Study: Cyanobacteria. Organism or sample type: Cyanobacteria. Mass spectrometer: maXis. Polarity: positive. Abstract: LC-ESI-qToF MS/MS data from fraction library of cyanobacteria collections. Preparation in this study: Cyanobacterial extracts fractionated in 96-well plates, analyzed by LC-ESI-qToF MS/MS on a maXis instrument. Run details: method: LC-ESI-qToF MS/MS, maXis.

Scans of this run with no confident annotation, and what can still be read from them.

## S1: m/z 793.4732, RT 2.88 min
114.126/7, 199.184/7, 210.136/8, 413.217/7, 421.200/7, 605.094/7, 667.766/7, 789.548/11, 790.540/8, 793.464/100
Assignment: C41H66N6NaO6S+; most likely C41H66N6O6S as [M+Na]+. No structure assigned. This ion alone may not settle the call. (p = 0.73).
Fragment ions: 114.126 C7H16N+; 793.464 C41H66N6NaO6S+ precursor

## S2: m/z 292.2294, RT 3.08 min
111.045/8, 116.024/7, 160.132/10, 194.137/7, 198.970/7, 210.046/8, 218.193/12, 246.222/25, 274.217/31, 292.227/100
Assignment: Best ion formula, uncertain: C18H30NO2+.

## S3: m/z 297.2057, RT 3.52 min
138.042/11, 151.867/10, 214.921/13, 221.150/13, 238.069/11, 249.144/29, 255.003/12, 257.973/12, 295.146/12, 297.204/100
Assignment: Best ion formula, uncertain: C17H29O4+. This scan alone may not settle the call.

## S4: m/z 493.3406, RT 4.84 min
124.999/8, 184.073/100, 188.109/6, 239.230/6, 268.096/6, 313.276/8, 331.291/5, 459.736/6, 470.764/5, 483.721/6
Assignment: A weak lead: SM 19:1;O2, C24H49N2O6P, [M+H]+. (p = 0.58).
Fragment ions: 184.073 C5H15NO4P+

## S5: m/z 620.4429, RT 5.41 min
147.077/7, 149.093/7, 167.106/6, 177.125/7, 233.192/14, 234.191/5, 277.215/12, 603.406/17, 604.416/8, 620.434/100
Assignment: Best ion formula, uncertain: C32H62NO10+. This scan alone may not settle the call. (p = 0.86).
Fragment ions: 167.106 C10H15O2+; 233.192 C16H25O+; 277.215 C18H29O2+; 603.406 C32H59O10+ (NH3 lost); 620.434 C32H62NO10+ precursor

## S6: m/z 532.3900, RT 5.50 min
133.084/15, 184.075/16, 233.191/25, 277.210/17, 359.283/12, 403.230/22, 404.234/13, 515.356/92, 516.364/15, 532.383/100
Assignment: [M+NH4]+ of C28H50O8; best candidate, uncertain: CC(C)(C)CC(C)(C)c1ccc(OCCOCCOCCOCCOCCOCCOCCO)cc1. This scan alone may not settle the call. (p = 0.53).
Possible structures for C28H50O8 [M+NH4]+ (probability): CC(C)(C)CC(C)(C)c1ccc(OCCOCCOCCOCCOCCOCCOCCO)cc1 (53%); CCCCCC(C)(C)c1ccc(OCCOCCOCCOCCOCCOCCOCCO)cc1 (3%); other (44%)
Fragment ions: 184.075 C12H10NO+; 233.191 C16H25O+; 359.283 C20H39O5+; 403.230 C20H35O8+; 515.356 C28H51O8+ (NH3 lost); 532.383 C28H54NO8+ precursor

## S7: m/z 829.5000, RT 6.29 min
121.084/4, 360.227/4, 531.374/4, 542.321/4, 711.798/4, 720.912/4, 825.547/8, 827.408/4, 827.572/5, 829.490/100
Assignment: Best ion formula, uncertain: C44H70N5O8S+. The selected precursor is its M+1 isotope peak. (p = 0.55)

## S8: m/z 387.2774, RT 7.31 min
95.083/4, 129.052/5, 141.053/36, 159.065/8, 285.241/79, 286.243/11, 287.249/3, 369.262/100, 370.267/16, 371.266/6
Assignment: Best ion formula, uncertain: C21H39O6+.
Fragment ions: 141.053 C7H9O3+; 159.065 C7H11O4+; 285.241 C17H33O3+; 369.262 C21H37O5+ (H2O lost)
